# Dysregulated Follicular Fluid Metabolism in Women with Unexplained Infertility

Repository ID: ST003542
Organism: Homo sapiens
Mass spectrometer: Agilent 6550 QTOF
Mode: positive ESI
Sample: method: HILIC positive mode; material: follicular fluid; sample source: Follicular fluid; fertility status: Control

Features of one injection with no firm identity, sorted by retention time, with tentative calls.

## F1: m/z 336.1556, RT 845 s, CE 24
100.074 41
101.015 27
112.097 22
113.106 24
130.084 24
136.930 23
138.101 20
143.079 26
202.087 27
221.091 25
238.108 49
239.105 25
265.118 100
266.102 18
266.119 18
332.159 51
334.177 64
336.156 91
By mass alone: 138.101 C7H12N3+, 113.106 C6H13N2+. Formula: undetermined. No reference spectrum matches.

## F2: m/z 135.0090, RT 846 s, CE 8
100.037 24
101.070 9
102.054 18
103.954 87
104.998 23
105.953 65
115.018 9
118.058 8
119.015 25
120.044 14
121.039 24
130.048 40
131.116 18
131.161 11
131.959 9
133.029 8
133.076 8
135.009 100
Losses from the precursor: CH2O to 104.998. Formula: undetermined. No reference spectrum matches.

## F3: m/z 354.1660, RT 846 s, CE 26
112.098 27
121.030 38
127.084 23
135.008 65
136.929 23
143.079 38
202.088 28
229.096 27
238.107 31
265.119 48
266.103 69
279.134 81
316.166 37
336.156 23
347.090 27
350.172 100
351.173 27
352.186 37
Losses from the precursor: H2O to 336.156, C2H5NO2 to 279.134. Formula: undetermined. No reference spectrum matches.

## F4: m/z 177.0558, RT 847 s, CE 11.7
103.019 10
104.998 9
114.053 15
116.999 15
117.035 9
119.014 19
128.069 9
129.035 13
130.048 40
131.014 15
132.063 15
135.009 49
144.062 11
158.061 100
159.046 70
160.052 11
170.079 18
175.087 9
Reads as aluminium adduct ion (AlC5H12NO4+). A better scan would help confirm this.

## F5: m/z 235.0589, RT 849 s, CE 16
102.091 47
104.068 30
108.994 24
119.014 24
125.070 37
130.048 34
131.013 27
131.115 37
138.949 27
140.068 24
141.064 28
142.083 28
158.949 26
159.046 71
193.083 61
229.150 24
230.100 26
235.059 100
By mass alone: 141.064 C6H9N2O2+, 130.048 C5H8NO3+, 102.091 C5H12NO+. Formula: undetermined. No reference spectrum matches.

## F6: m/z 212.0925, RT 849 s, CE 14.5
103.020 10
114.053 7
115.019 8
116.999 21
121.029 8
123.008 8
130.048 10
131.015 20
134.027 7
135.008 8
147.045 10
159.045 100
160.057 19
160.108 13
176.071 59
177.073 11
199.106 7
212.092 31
Losses from the precursor: 2 H2O to 176.071. Formula: undetermined. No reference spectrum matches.

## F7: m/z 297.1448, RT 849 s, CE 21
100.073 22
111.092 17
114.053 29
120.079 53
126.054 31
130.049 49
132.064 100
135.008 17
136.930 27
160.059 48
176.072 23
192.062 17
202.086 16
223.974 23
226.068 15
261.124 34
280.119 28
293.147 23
Losses from the precursor: NH3 to 280.119, 2 H2O to 261.124. By mass alone: 132.064 C5H10NO3+, 130.049 C5H8NO3+. Formula: undetermined. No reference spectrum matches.

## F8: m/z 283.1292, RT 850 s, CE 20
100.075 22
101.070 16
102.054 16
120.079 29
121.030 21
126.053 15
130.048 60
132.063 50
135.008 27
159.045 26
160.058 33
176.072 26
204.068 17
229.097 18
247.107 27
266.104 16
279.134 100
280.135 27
Tentative composition C10H23N2O5S+. A better scan would help confirm this.

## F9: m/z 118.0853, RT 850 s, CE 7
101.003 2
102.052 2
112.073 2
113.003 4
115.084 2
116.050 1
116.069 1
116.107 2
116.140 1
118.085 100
Composition C5H12NO2+; not identified further.

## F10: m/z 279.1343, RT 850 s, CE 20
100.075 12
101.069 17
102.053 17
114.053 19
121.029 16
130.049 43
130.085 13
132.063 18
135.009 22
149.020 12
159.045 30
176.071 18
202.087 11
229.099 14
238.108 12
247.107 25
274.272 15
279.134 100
Losses from the precursor: CH4O to 247.107. By mass alone: 132.063 C5H10NO3+, 130.049 C5H8NO3+, 102.053 C4H8NO2+, 101.069 C4H9N2O+. Formula: undetermined. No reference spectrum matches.

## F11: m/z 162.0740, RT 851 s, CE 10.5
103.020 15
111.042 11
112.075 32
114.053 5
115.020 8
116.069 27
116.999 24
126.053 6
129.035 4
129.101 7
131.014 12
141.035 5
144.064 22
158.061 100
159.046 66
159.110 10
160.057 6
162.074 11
Tentative composition C6H12NO4+. This spectrum alone may not be enough to confirm it. Some main peaks are unassigned, so the spectrum may be mixed.

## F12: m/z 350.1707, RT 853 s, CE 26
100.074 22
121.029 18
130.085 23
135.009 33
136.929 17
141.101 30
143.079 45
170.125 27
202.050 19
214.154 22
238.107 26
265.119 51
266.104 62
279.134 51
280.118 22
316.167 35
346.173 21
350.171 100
By mass alone: 141.101 C7H13N2O+. Formula: undetermined. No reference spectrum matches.

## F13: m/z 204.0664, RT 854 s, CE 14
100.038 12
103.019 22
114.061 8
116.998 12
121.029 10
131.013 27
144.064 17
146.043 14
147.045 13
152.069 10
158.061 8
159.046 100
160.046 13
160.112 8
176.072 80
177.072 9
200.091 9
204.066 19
Losses from the precursor: CO to 176.072, CH3NO to 159.046. By mass alone: 144.064 C6H10NO3+, 100.038 C4H6NO2+. Formula candidates: C8H14NO3S+, score 0.47. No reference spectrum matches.

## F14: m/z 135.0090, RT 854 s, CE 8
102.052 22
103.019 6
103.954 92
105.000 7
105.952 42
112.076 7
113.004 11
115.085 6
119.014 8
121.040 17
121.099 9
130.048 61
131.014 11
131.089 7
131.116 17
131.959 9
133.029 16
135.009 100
Formula: undetermined. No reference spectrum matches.

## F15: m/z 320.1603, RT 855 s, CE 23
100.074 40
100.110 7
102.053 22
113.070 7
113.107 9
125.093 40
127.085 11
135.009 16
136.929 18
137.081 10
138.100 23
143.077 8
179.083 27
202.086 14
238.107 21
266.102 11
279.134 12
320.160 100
By mass alone: 138.100 C7H12N3+, 113.070 C5H9N2O+, 102.053 C4H8NO2+. Formula: undetermined. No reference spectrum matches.

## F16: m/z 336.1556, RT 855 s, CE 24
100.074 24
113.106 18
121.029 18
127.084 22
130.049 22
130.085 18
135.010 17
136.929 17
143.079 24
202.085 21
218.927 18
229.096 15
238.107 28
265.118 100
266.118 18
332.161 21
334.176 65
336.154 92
By mass alone: 143.079 C6H11N2O2+, 130.049 C5H8NO3+, 113.106 C6H13N2+. Formula: undetermined. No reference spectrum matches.

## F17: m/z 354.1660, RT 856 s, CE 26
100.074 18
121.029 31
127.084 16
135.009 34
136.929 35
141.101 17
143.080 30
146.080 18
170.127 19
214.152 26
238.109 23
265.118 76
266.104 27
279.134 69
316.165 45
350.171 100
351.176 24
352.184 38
Losses from the precursor: C2H5NO2 to 279.134. By mass alone: 170.127 C8H16N3O+, 146.080 C6H12NO3+, 143.080 C6H11N2O2+. Formula: undetermined. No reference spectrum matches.

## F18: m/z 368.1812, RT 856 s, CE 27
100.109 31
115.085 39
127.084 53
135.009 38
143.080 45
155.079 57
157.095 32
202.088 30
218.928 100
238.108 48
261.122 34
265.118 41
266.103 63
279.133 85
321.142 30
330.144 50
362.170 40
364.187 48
By mass alone: 143.080 C6H11N2O2+, 115.085 C5H11N2O+. Formula: undetermined. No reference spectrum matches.

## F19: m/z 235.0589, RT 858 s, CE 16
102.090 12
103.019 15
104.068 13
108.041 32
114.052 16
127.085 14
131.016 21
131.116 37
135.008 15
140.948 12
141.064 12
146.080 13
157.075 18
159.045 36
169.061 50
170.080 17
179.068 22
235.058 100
By mass alone: 146.080 C6H12NO3+, 141.064 C6H9N2O2+. Formula: undetermined. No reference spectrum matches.

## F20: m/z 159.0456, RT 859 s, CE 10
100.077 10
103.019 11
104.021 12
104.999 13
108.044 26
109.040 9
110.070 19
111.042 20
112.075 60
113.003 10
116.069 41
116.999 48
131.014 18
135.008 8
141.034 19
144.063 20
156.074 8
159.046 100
Losses from the precursor: H2O to 141.034, C2H4 to 131.014, C3H6 to 116.999, CH4S to 111.042. By mass alone: 110.070 C5H8N3+. Formula: undetermined. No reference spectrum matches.

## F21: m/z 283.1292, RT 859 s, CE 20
101.070 24 C4H9N2O+
102.053 27 C4H8NO2+
112.037 14
114.054 27 C5H8NO2+
126.053 17 C6H8NO2+
130.048 100 C5H8NO3+
132.064 34 C5H10NO3+
135.008 18
142.048 17 C6H8NO3+
160.059 42 C6H10NO4+
161.066 19
176.072 20 C7H14NO2S+
208.058 21
226.069 34
246.095 21
247.108 18 C10H19N2O3S+
274.089 18
279.134 64
Ion C10H23N2O5S+, likely [M+H]+ of C10H22N2O5S; structure open. A better scan would help confirm this.

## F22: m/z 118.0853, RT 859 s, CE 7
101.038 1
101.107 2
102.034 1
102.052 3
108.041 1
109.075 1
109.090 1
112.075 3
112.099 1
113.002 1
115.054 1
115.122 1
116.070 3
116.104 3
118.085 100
Composition C5H12NO2+; not identified further. A better scan would help confirm this.

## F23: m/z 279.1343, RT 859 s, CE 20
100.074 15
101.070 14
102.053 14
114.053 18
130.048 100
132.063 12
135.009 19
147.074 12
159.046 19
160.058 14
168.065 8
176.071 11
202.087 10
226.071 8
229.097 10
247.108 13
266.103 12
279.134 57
Losses from the precursor: CH4O to 247.108. By mass alone: 168.065 C8H10NO3+, 147.074 C5H11N2O3+, 130.048 C5H8NO3+, 114.053 C5H8NO2+, 101.070 C4H9N2O+. Formula: undetermined. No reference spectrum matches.

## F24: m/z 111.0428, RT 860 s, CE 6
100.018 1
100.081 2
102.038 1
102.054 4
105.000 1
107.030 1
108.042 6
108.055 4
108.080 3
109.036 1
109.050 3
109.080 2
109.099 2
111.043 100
Formula: undetermined. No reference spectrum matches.

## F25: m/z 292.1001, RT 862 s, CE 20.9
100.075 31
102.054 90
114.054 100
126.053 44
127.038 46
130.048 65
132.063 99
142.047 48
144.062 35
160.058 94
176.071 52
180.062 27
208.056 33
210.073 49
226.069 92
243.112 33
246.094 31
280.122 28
Tentative composition C11H18NO8+.
